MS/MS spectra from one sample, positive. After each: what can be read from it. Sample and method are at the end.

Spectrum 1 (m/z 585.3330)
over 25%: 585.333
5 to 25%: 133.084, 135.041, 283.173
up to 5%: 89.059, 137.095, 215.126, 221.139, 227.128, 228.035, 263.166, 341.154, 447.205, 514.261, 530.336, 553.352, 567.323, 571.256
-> Neutral losses: H2O to 567.323. Fragments with one fitting formula: 89.059 C4H9O2+. Retention 5.0 min.

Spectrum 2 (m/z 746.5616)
over 25%: 89.060 [C4H9O2+], 133.085 [C6H13O3+], 177.111 [C8H17O4+], 547.331 [C24H51O13+ (C13H29N lost)], 746.561 [C37H80NO13+ (precursor)]
5 to 25%: 87.045 [C4H7O2+], 175.095, 199.124, 265.166 [C15H23NO3+•], 353.215 [C16H33O8+], 525.370, 548.335, 549.334, 729.532 [C37H77O13+ (NH3 lost)]
up to 5%: 131.071 [C6H11O3+], 159.103, 219.121, 419.316
-> Likely formula C37H76O13 ([M+NH4]+, ion C37H80NO13+). Likely class: Organooxygen compounds. Estimated probability 0.71. Retention 5.1 min.
Ranked candidates for C37H76O13 [M+NH4]+: CCCCCCCCCCCCCOCCOCCOCCOCCOCCOCCOCCOCCOCCOCCOCCOCCO (0.09); CCCCCCCCCCCC(C)OCCOCCOCCOCCOCCOCCOCCOCCOCCOCCOCCOCCO (in silico) (0.06); not listed (0.85)

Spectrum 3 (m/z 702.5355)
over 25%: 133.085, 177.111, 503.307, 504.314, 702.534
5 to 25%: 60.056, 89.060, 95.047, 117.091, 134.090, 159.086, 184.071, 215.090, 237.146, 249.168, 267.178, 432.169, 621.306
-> Ion formula probably C35H76NO12+. A better scan would help confirm this. Retention 5.2 min.

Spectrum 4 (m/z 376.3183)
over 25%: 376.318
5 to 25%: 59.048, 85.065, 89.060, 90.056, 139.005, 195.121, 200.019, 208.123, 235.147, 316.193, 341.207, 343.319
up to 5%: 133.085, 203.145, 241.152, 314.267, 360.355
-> Fragments with one fitting formula: 89.060 C4H9O2+, 85.065 C5H9O+. Retention 5.3 min.

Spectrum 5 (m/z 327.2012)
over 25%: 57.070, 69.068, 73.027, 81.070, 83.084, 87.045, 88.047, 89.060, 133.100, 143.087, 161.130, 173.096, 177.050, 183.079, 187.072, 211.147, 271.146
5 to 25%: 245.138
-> Likely heptaethylene glycol, OCCOCCOCCOCCOCCOCCOCCO (C14H30O8, [M+H]+). Retention 5.3 min.

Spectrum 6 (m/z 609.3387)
over 25%: 69.069 [C5H9+], 89.057, 91.053, 109.099, 110.033, 115.056, 119.085 [C9H11+], 143.085 [C11H11+], 147.083, 182.107, 195.114, 196.121, 201.092 [C13H13O2+], 201.129, 333.186, 335.055, 356.698, 609.340 [C34H50NaO8+ (precursor)]
-> Ion formula probably C34H50NaO8+. Estimated probability 0.61. Retention 5.3 min.

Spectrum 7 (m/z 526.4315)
over 25%: 57.070 [C4H9+], 89.060, 133.085, 177.111, 327.200 [C14H31O8+ (C13H29N lost)]
5 to 25%: 71.086 [C5H11+], 73.064 [C4H9O+], 85.100, 117.090 [C6H13O2+], 227.236 [C15H31O+], 239.147, 271.261, 283.174 [C12H27O7+], 309.190, 328.205, 509.401, 510.409, 526.432 [C27H60NO8+ (precursor)]
-> Likely formula C27H56O8 ([M+NH4]+, ion C27H60NO8+). Likely class: Organooxygen compounds. Estimated probability 0.80. Retention 5.6 min.
Ranked candidates for C27H56O8 [M+NH4]+: CCCCCCCCCCCCCOCCOCCOCCOCCOCCOCCOCCO (0.44); CC(C)CCCCCCCCCCOCCOCCOCCOCCOCCOCCOCCO (0.05); not listed (0.51)

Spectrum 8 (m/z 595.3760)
over 25%: 57.033 [C3H5O+], 57.070 [C4H9+], 71.084, 81.069 [C6H9+], 93.068, 95.084, 107.084, 112.061, 119.082, 135.081 [C9H11O+], 142.077 [C11H10+•], 147.115, 154.077 [C12H10+•], 160.088 [C11H12O+•], 180.092, 235.143, 264.109, 297.159
-> Ion formula probably C38H52NaO4+. A better scan would help confirm this. Estimated probability 0.66. Retention 5.6 min.

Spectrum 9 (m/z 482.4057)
over 25%: 57.070 [C4H9+], 89.060
5 to 25%: 58.073, 71.013 [C3H3O2+], 71.085 [C5H11+], 85.102, 97.101 [C7H13+], 99.052, 99.117 [C7H15+], 103.074, 107.086 [C8H11+], 119.084, 133.083, 153.053, 176.149
up to 5%: 79.054 [C6H7+], 105.032, 155.027
-> Likely formula C25H52O7 ([M+NH4]+, ion C25H56NO7+). Likely class: Organooxygen compounds. A better scan would help confirm this. Estimated probability 0.92. Retention 5.6 min.
Ranked candidates for C25H52O7 [M+NH4]+: CCCCCCCCCCCCCOCCOCCOCCOCCOCCOCCO (0.43); not listed (0.57)

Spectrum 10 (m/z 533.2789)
over 25%: 533.279 [C35H37N2O3+ (precursor)]
5 to 25%: 433.154 [C28H21N2O3+ (C7H16 lost)], 434.159, 447.172 [C29H23N2O3+ (C6H14 lost)]
up to 5%: 71.086 [C5H11+], 73.029 [C3H5O2+], 93.069, 115.077, 133.087, 136.121, 188.112, 192.174 [C13H22N+], 207.149 [C12H19N2O+], 225.072, 364.260, 447.191, 449.185 [C29H25N2O3+ (C6H12 lost)], 455.373
-> Likely 2-Anilino-3-methyl-6-(dibutylamino)fluoran, CCCCN(CCCC)c1ccc2c(c1)Oc1cc(C)c(Nc3ccccc3)cc1C21OC(=O)c2ccccc21 or a close isomer (C35H36N2O3, [M+H]+). Likely class: Benzopyrans. Estimated probability 0.74. Retention 5.7 min.
Ranked candidates for C35H36N2O3 [M+H]+: 2-Anilino-3-methyl-6-(dibutylamino)fluoran, CCCCN(CCCC)c1ccc2c(c1)Oc1cc(C)c(Nc3ccccc3)cc1C21OC(=O)c2ccccc21 (0.20); CCN(CCCC(C)C)c1ccc2c(c1)Oc1cc(C)c(Nc3ccccc3)cc1C21OC(=O)c2ccccc21 (in silico) (0.05); CCCCCCN(CC)c1ccc2c(c1)Oc1cc(C)c(Nc3ccccc3)cc1C21OC(=O)c2ccccc21 (0.03); not listed (0.72)

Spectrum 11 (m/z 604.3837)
over 25%: 207.101 [C12H15O3+], 263.164 [C16H23O3+], 264.165
5 to 25%: 87.044 [C4H7O2+], 88.047, 119.085 [C9H11+], 177.128 [C12H17O+], 178.129, 199.122, 208.104, 213.112 [C11H17O4+], 265.166, 398.273 [C18H40NO8+], 475.229, 562.228, 604.384 [C34H54NO8+ (precursor)]
up to 5%: 326.282, 407.330 [C29H43O+ (C5H11NO7 lost)]
-> Likely Cc1cc(CCC(=O)OCCOCCOCCOC(=O)CCc2cc(C)c(O)c(C(C)(C)C)c2)cc(C(C)(C)C)c1O (C34H50O8, [M+NH4]+). Likely class: Benzene and substituted derivatives. Estimated probability 0.71. Retention 5.7 min.
Ranked candidates for C34H50O8 [M+NH4]+: Cc1cc(CCC(=O)OCCOCCOCCOC(=O)CCc2cc(C)c(O)c(C(C)(C)C)c2)cc(C(C)(C)C)c1O (0.71); Cc1cc(O)c(C(C)(C)C)cc1CCC(=O)OCCOCCOCCOC(=O)CCc1cc(C(C)(C)C)c(O)cc1C (0.05); not listed (0.24)

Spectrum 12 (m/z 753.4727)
over 25%: 109.101 [C8H13+], 119.084, 121.101 [C9H13+]
5 to 25%: 67.055, 89.059, 122.107, 133.085, 141.088 [C6H14NaO2+], 151.112 [C10H15O+], 164.112, 185.097 [C13H13O+], 193.124, 356.195 [C20H29NaO4+•], 379.261 [C24H36NaO2+], 477.296 [C29H42NaO4+], 540.289, 639.395, 753.468 [C46H66NaO7+ (precursor)]
-> Ion formula probably C46H66NaO7+. A better scan would help confirm this. Estimated probability 0.68. Retention 5.7 min.

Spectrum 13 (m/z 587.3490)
over 25%: 587.348 [C31H52N2NaO5S+ (precursor)]
5 to 25%: 57.069 [C4H9+], 71.084, 89.060, 301.118, 457.287, 458.287, 513.276 [C27H42N2NaO4S+ (C4H10O lost)], 514.294 [C28H45NNaO4S+ (C3H7NO lost)], 569.338 [C31H50N2NaO4S+ (H2O lost)], 570.341
up to 5%: 60.055, 73.064, 85.100, 87.044 [C4H7O2+], 119.085 [C9H11+], 255.287, 398.176 [C21H29NNaO3S+ (C10H23NO2 lost)]
-> Ion formula probably C31H52N2NaO5S+. Estimated probability 0.84. Retention 5.8 min.

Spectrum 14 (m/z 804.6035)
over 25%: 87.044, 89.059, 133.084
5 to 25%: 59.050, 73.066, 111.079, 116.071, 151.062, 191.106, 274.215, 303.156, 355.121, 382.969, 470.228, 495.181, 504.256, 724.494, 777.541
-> Ion formula probably C40H86NO14+. A better scan would help confirm this. Retention 5.8 min.

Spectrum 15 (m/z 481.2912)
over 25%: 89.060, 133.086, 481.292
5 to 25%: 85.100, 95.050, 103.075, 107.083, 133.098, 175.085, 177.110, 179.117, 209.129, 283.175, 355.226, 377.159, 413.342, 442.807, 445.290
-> Fragments with one fitting formula: 103.075 C5H11O2+, 95.050 C6H7O+, 89.060 C4H9O2+. Retention 5.8 min.

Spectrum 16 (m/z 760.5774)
over 25%: 89.059 [C4H9O2+], 133.086 [C6H13O3+], 547.332 [C24H51O13+], 548.335, 760.576 [C38H82NO13+ (precursor)]
5 to 25%: 87.044 [C4H7O2+], 134.089, 155.103, 177.110, 177.966, 221.140 [C13H19NO2+•], 265.166, 266.167 [C19H22O+•], 283.173, 353.214, 548.457, 549.328, 633.421
-> Ion formula probably C38H82NO13+. Estimated probability 0.75. Retention 5.9 min.

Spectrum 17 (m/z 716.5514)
over 25%: 89.059 [C4H9O2+], 133.085 [C6H13O3+], 177.111, 503.305 [C22H47O12+], 716.552 [C36H78NO12+ (precursor)]
5 to 25%: 87.044 [C4H7O2+], 90.065, 93.070 [C7H9+], 134.090, 175.095, 221.140, 242.197, 371.225, 425.231, 504.307
up to 5%: 231.098, 265.165 [C12H25O6+], 422.185
-> Likely formula C36H74O12 ([M+NH4]+, ion C36H78NO12+). Likely class: Organooxygen compounds. Estimated probability 0.73. Retention 5.9 min.
Ranked candidates for C36H74O12 [M+NH4]+: CCCCCCCCCCCCCCOCCOCCOCCOCCOCCOCCOCCOCCOCCOCCOCCO (0.46); not listed (0.54)

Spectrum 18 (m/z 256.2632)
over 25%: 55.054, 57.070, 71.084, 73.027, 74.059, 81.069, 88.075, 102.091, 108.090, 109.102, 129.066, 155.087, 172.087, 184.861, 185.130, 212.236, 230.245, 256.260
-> Tentatively Palmitamide, CCCCCCCCCCCCCCCC(N)=O or a related isomer (C16H33NO, [M+H]+). Retention 6.0 min.

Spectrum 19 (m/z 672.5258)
over 25%: 89.060 [C4H9O2+]
5 to 25%: 55.053, 57.070 [C4H9+], 87.044 [C4H7O2+]
up to 5%: 59.049 [C3H7O+], 60.056, 69.069, 71.086, 73.066, 79.013, 81.070, 91.055, 121.065 [C8H9O+], 143.083, 183.112, 223.098, 521.292, 543.325
-> Likely formula C34H70O11 ([M+NH4]+, ion C34H74NO11+). Estimated probability 0.75. Retention 6.0 min.
Ranked candidates for C34H70O11 [M+NH4]+: CCCCCCCCCCCCCCOCCOCCOCCOCCOCCOCCOCCOCCOCCOCCO (0.46); CCCCCCCCCCCCOCCOCCOCCOCCOCCOCCOCCOCCOCCOCCOCC (0.09); not listed (0.45)

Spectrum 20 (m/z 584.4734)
over 25%: 89.060 [C4H9O2+], 133.085 [C6H13O3+], 177.111 [C8H17O4+], 371.226 [C16H35O9+]
5 to 25%: 71.085 [C5H11+], 85.100 [C6H13+], 117.091 [C6H13O2+], 158.084, 207.101 [C12H15O3+], 241.129 [C9H21O7+], 244.236, 260.237 [C18H30N+], 283.176 [C12H27O7+], 327.198, 372.229, 373.233, 584.472 [C30H66NO9+ (precursor)]
up to 5%: 217.120
-> Tentatively CCCCCCCCCCCCCCOCCOCCOCCOCCOCCOCCOCCOCCO or a related isomer (C30H62O9, [M+NH4]+). Likely class: Organooxygen compounds. Estimated probability 0.56. Retention 6.2 min.
Ranked candidates for C30H62O9 [M+NH4]+: CCCCCCCCCCCCCCOCCOCCOCCOCCOCCOCCOCCOCCO (0.56); not listed (0.44)

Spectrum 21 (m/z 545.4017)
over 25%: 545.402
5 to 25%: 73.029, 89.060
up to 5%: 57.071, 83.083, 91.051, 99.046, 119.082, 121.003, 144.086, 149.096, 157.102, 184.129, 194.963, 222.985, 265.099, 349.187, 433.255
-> Fragments with one fitting formula: 157.102 C12H13+, 89.060 C4H9O2+, 73.029 C3H5O2+, 57.071 C4H9+. Retention 6.2 min.

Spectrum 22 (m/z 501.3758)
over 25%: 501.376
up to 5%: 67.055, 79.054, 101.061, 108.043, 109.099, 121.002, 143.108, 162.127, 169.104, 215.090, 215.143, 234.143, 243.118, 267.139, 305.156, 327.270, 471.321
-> Ion formula probably C26H54NaO7+. Another ion of the same compound would help confirm this. Retention 6.2 min.

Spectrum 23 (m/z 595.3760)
over 25%: 595.375 [C38H52NaO4+ (precursor)]
5 to 25%: 67.053 [C5H7+], 83.010 [C2H4NaO2+], 89.060, 111.042 [C4H8NaO2+], 119.085 [C9H11+], 169.101 [C13H13+], 181.100, 196.123, 197.133 [C15H17+], 285.144 [C16H22NaO3+], 286.151, 443.293, 503.310 [C31H44NaO4+ (C7H8 lost)], 504.318 [C31H45NaO4+•], 535.360, 536.355
up to 5%: 165.089 [C8H14NaO2+]
-> Ion formula probably C38H52NaO4+. Estimated probability 0.58. Retention 6.3 min.

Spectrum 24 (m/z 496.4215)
over 25%: 57.070 [C4H9+], 89.060, 133.085, 283.175 [C12H27O7+]
5 to 25%: 71.086 [C5H11+], 73.064 [C4H9O+], 85.102 [C6H13+], 87.045 [C4H7O2+], 97.101 [C7H13+], 177.112, 195.124, 285.275, 479.394 [C26H55O7+ (NH3 lost)], 480.398
up to 5%: 83.086 [C6H11+], 90.061, 99.116, 479.308
-> Tentatively 3,6,9,12,15,18-Hexaoxadotriacontan-1-ol, CCCCCCCCCCCCCCOCCOCCOCCOCCOCCOCCO or a related isomer (C26H54O7, [M+NH4]+). Likely class: Organooxygen compounds. Estimated probability 0.56. Retention 6.5 min.
Ranked candidates for C26H54O7 [M+NH4]+: 3,6,9,12,15,18-Hexaoxadotriacontan-1-ol, CCCCCCCCCCCCCCOCCOCCOCCOCCOCCOCCO (0.56); not listed (0.44)

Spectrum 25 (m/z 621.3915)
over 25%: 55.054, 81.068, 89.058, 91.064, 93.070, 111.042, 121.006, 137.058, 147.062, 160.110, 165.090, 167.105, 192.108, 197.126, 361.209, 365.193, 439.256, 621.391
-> Ion formula probably C40H54NaO4+. Another ion of the same compound would help confirm this. Retention 6.5 min.

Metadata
Sample origin: Tunicata
Instrument: 6545 Q-TOF LC/MS
Preparation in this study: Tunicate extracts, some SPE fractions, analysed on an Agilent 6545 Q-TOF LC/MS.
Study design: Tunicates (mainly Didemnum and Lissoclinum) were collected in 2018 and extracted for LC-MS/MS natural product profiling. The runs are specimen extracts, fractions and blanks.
Material: tunicate
Method: Agilent 6545 Q-TOF LC/MS
Study: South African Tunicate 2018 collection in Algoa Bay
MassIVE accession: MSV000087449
